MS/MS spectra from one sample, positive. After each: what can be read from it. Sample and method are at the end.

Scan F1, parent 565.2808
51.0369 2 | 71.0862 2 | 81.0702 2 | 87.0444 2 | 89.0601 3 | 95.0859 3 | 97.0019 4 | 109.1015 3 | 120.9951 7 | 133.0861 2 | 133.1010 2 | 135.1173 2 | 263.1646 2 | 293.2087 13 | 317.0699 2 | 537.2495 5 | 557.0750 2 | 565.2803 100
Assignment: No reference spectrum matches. No confident formula. Precursor loses C2H4 to 537.2495. Fragments with one fitting formula: 133.1010 C10H13+, 133.0861 C6H13O3+, 109.1015 C8H13+, 95.0859 C7H11+, 89.0601 C4H9O2+, 87.0444 C4H7O2+, 81.0702 C6H9+. Often a marker: 133.0861 (polyethylene glycol unit), 89.0601 (polyethylene glycol unit); isomers are possible. RT = 21.1 min

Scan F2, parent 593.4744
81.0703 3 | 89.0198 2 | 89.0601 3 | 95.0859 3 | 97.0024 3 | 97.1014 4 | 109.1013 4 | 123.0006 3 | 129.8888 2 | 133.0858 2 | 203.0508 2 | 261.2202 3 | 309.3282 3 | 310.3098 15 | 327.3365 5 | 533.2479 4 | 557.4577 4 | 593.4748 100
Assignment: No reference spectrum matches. No confident formula. Fragments with one fitting formula: 133.0858 C6H13O3+, 109.1013 C8H13+, 97.1014 C7H13+, 89.0601 C4H9O2+, 81.0703 C6H9+. Often a marker: 133.0858 (polyethylene glycol unit), 89.0601 (polyethylene glycol unit); isomers are possible. RT = 20.6 min

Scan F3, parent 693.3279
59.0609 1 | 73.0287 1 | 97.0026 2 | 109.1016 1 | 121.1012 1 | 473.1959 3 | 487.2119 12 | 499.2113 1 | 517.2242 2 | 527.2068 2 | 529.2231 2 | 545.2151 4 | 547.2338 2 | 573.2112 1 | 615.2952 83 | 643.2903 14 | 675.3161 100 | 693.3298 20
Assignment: C40H45N4O7+; most likely C40H44N4O7 as [M+H]+. No structure assigned. Likely class: Tetrapyrroles and derivatives. RT = 20.4 min.
Assigned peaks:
- 693.3298 = precursor
- 675.3161 = C40H43N4O6+ (H2O lost)
- 643.2903 = C39H39N4O5+ (CH6O2 lost)
- 615.2952 = C38H39N4O4+ (C2H6O3 lost)

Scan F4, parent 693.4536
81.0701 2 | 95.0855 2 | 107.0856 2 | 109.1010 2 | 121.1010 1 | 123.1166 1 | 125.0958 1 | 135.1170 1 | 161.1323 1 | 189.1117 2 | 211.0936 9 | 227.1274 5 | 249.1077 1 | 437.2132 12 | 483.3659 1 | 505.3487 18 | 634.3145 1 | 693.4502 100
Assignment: Tentative composition C37H66NaO10+. RT = 21.1 min.
Assigned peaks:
- 693.4502 = precursor
- 505.3487 = C28H50NaO6+
- 483.3659 = C26H52NaO6+
- 437.2132 = C21H34NaO8+
- 227.1274 = C12H19O4+
- 211.0936 = C9H16NaO4+
- 189.1117 = C9H17O4+
- 161.1323 = C12H17+
- 135.1170 = C10H15+
- 125.0958 = C8H13O+
- 123.1166 = C9H15+
- 121.1010 = C9H13+
- 109.1010 = C8H13+
- 107.0856 = C8H11+
- 95.0855 = C7H11+
- 81.0701 = C6H9+

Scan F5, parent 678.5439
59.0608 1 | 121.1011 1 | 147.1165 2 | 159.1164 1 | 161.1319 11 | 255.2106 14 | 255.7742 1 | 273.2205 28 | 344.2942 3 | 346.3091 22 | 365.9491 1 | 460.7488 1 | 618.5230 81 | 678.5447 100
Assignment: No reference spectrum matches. Candidate ion formulas, none certain: C44H72NO4+ (89% of fragment height). Assuming C44H72NO4+: assigned ions: 618.5230 C42H68NO2+, 346.3091 C23H40NO+, 273.2205 C19H29O+, 255.2106 C19H27+, 161.1319 C12H17+. Precursor loses C2H4O2 to 618.5230. RT = 20.8 min

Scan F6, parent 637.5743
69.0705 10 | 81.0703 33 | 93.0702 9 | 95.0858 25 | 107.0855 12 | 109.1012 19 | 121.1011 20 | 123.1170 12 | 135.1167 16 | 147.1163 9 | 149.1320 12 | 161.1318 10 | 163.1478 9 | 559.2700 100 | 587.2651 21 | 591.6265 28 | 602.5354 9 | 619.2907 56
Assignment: Tentative composition C43H74NO2+. What was isolated is the M+1 isotope of that ion. RT = 21.0 min

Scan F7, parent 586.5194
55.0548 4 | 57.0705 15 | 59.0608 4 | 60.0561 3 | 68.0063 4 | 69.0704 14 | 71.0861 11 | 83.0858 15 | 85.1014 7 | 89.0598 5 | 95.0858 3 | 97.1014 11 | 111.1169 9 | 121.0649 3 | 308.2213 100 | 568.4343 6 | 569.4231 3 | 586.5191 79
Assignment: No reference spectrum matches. Candidate ion formulas, none certain: C38H68NO3+ (54% of fragment height). The first would be C38H67NO3 as [M+H]+. Assuming C38H68NO3+: peaks explained: 308.2213 C18H30NO3+, 111.1169 C8H15+, 97.1014 C7H13+, 85.1014 C6H13+, 83.0858 C6H11+, 71.0861 C5H11+, 69.0704 C5H9+, 57.0705 C4H9+. RT = 21.4 min

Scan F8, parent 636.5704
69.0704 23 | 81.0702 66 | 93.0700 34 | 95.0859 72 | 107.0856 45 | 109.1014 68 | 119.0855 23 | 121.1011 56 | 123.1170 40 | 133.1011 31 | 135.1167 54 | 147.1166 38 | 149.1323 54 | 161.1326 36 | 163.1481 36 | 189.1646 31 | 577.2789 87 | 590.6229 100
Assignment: C43H74NO2+; most likely C43H70O2 as [M+NH4]+. No structure assigned. RT = 21.3 min.
Assigned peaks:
- 163.1481 = C12H19+
- 161.1326 = C12H17+
- 149.1323 = C11H17+
- 147.1166 = C11H15+
- 135.1167 = C10H15+
- 133.1011 = C10H13+
- 123.1170 = C9H15+
- 121.1011 = C9H13+
- 119.0855 = C9H11+
- 109.1014 = C8H13+
- 107.0856 = C8H11+
- 95.0859 = C7H11+
- 93.0700 = C7H9+
- 81.0702 = C6H9+
- 69.0704 = C5H9+

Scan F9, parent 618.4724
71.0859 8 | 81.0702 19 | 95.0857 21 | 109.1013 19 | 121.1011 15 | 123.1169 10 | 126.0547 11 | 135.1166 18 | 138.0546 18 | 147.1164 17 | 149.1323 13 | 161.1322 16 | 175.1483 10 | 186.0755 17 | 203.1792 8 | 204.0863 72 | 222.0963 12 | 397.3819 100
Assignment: Tentatively CCC(CCC(C)C1CCC2C3CC=C4CC(OC5OC(CO)C(O)C(O)C5NC(C)=O)CCC4(C)C3CCC12C)C(C)C or a related isomer (C37H63NO6, [M+H]+). Likely class: Steroids and steroid derivatives. RT = 20.5 min.
Assigned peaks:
- 397.3819 = C29H49+
- 222.0963 = C8H16NO6+
- 204.0863 = C8H14NO5+
- 203.1792 = C15H23+
- 186.0755 = C8H12NO4+
- 175.1483 = C13H19+
- 161.1322 = C12H17+
- 149.1323 = C11H17+
- 147.1164 = C11H15+
- 138.0546 = C7H8NO2+
- 135.1166 = C10H15+
- 126.0547 = C6H8NO2+
- 123.1169 = C9H15+
- 121.1011 = C9H13+
- 109.1013 = C8H13+
- 95.0857 = C7H11+
- 81.0702 = C6H9+
- 71.0859 = C5H11+
Structure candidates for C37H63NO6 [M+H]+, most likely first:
- CCC(CCC(C)C1CCC2C3CC=C4CC(OC5OC(CO)C(O)C(O)C5NC(C)=O)CCC4(C)C3CCC12C)C(C)C (0.38)
- something else (0.62)

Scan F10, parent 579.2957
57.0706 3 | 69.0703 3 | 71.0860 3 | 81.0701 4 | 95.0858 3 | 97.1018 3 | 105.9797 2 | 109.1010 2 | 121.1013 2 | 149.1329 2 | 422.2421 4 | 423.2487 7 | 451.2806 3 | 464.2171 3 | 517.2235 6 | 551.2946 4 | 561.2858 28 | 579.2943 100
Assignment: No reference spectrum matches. No confident formula. Precursor loses H2O to 561.2858. Fragments with one fitting formula: 121.1013 C9H13+, 109.1010 C8H13+, 95.0858 C7H11+, 81.0701 C6H9+. RT = 20.6 min

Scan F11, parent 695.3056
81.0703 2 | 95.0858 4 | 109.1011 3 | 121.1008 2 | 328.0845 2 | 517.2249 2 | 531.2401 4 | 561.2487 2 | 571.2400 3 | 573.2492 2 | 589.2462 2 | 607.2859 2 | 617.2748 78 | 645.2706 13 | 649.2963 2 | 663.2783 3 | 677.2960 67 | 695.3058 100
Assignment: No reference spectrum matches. Candidate ion formulas, none certain: C37H45F2N4O5S+ (97% of fragment height). Precursor loses H2O to 677.2960. Fragments with one fitting formula: 95.0858 C7H11+. RT = 20.5 min

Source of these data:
Species: Solanum pseudoquina
Acquired on: Q Exactive Plus
Preparation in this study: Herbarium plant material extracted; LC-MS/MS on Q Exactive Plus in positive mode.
Method: positive mode, Q Exactive Plus
Material: herbarium plant specimen
Project: RFA Herbarium Solanum samples 2018
